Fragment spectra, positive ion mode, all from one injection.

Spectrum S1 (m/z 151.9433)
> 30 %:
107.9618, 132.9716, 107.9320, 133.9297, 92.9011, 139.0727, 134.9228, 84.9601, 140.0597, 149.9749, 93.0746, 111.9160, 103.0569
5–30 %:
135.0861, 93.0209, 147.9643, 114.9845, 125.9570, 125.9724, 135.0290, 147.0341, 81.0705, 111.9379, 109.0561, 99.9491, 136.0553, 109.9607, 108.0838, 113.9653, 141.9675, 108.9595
Reads as inorganic or metal-containing ion. Confidence 0.65. Retention 7.7 min.

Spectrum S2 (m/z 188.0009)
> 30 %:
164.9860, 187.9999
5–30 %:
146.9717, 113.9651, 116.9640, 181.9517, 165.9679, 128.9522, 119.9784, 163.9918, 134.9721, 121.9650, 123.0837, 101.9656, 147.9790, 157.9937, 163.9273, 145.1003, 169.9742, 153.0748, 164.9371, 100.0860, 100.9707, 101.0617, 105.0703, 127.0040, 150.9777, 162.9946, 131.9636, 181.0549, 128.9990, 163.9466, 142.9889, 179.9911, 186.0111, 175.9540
Reads as inorganic or metal-containing ion. Confidence 0.65. Retention 8.1 min.

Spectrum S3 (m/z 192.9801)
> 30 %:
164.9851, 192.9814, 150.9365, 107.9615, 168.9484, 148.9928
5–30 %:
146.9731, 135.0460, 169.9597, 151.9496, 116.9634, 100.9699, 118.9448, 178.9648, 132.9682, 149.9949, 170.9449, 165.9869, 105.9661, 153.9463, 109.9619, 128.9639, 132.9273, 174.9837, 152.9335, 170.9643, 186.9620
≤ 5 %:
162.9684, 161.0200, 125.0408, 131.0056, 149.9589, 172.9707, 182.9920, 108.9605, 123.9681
Reads as inorganic or metal-containing ion. Confidence 0.80. Retention 8.0 min.

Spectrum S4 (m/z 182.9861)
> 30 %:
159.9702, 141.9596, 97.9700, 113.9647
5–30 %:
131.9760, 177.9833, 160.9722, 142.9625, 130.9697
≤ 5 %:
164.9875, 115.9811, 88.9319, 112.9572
Reads as inorganic or metal-containing ion. Confidence 0.80. Retention 7.9 min.

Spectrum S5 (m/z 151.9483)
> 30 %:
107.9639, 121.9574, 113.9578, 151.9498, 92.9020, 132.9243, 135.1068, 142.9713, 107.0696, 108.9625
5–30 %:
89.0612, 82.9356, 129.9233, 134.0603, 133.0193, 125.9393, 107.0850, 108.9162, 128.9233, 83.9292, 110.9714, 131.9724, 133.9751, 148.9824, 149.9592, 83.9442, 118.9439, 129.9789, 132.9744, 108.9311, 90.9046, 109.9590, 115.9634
Reads as inorganic or metal-containing ion. Confidence 0.65. Retention 7.9 min.

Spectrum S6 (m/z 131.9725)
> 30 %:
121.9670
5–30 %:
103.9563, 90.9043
Reads as inorganic or metal-containing ion. Confidence 0.80. Retention 7.8 min.

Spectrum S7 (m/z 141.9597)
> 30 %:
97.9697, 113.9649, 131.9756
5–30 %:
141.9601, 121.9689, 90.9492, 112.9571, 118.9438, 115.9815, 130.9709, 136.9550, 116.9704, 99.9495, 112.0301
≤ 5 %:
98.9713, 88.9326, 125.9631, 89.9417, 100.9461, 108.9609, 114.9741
Reads as inorganic or metal-containing ion. Confidence 0.80. Retention 7.8 min.

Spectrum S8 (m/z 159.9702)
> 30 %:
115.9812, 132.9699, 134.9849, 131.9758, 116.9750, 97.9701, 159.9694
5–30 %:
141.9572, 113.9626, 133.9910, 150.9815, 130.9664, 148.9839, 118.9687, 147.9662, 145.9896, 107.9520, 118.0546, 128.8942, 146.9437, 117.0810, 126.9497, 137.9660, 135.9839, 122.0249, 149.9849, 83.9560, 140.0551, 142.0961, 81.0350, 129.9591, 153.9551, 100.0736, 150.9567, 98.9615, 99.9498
Best ion formula, uncertain: C4H2NO4S+. Retention 7.8 min.

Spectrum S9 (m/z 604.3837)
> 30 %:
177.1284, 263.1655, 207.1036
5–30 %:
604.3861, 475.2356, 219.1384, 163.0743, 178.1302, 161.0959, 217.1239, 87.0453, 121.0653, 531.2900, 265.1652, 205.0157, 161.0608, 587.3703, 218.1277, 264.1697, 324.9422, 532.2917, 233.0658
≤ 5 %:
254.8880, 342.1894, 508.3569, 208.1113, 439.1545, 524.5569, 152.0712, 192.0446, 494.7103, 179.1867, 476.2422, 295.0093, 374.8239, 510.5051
Likely Cc1cc(CCC(=O)OCCOCCOCCOC(=O)CCc2cc(C)c(O)c(C(C)(C)C)c2)cc(C(C)(C)C)c1O or a close isomer (C34H50O8, [M+NH4]+). Confidence 0.88. Retention 7.9 min.
Possible structures for C34H50O8 [M+NH4]+ (probability): Cc1cc(CCC(=O)OCCOCCOCCOC(=O)CCc2cc(C)c(O)c(C(C)(C)C)c2)cc(C(C)(C)C)c1O (40%) | not listed (60%)
Peaks: 604.3861 precursor | 475.2356 C26H35O8+ | 263.1655 C16H23O3+ | 217.1239 C14H17O2+ | 207.1036 C12H15O3+ | 177.1284 C12H17O+ | 161.0608 C10H9O2+ | 152.0712 C8H10NO2+ | 121.0653 C8H9O+ | 87.0453 C4H7O2+

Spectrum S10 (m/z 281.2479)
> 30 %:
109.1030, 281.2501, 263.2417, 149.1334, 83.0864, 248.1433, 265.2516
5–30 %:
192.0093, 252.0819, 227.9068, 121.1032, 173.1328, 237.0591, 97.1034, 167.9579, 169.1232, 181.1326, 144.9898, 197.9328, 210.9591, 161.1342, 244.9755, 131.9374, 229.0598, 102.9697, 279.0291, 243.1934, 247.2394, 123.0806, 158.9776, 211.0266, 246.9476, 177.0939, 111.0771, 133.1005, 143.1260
Best ion formula, uncertain: C18H33O2+. Some main peaks are unassigned, so the spectrum may be mixed. Retention 7.8 min.

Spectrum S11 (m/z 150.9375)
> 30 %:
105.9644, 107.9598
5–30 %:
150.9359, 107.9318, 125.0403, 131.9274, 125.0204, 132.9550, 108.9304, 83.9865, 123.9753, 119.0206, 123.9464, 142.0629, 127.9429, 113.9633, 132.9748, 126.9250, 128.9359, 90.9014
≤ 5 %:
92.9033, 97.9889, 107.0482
Reads as inorganic or metal-containing ion. Confidence 0.65. Retention 7.7 min.

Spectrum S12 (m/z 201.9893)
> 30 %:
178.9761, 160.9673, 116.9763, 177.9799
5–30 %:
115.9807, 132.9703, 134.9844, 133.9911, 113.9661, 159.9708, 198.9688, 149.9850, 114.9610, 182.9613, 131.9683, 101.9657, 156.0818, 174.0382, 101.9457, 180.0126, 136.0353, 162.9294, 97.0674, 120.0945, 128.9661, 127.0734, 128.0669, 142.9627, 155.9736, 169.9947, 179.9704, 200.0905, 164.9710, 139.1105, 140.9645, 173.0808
Reads as inorganic or metal-containing ion. Confidence 0.65. Retention 7.7 min.

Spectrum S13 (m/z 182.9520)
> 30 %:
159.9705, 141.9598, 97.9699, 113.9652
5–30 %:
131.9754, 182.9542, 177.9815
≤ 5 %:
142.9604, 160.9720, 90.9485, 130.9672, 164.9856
Reads as inorganic or metal-containing ion. Confidence 0.80. Retention 8.0 min.

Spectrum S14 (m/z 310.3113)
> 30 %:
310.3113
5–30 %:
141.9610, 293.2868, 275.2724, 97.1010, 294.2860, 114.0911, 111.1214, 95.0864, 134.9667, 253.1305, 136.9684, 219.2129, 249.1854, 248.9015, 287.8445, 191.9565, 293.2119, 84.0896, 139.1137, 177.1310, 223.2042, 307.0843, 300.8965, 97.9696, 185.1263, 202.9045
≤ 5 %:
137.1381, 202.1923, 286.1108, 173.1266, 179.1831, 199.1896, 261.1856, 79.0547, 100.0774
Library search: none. No formula scored well. Losses from the precursor: NH3 to 293.2868. Retention 8.0 min.

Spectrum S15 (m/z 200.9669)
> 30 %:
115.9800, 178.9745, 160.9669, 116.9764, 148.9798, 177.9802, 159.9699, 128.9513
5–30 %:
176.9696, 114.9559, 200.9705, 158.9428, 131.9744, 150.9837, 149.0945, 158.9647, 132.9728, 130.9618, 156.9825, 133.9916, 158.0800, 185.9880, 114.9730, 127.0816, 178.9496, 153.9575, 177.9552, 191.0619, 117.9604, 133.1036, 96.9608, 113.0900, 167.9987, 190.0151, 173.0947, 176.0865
Reads as inorganic or metal-containing ion. Confidence 0.65. Retention 7.6 min.

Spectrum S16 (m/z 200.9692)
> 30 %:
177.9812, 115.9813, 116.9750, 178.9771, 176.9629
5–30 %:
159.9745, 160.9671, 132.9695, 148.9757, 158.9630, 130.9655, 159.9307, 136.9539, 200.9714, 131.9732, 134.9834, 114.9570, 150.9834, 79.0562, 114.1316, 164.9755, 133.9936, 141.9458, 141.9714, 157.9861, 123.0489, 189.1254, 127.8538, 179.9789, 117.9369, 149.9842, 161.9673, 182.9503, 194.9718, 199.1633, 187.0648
Reads as inorganic or metal-containing ion. Confidence 0.65. Retention 7.7 min.

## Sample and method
Mass spectrometer: maXis 4G
Run type: blank
Data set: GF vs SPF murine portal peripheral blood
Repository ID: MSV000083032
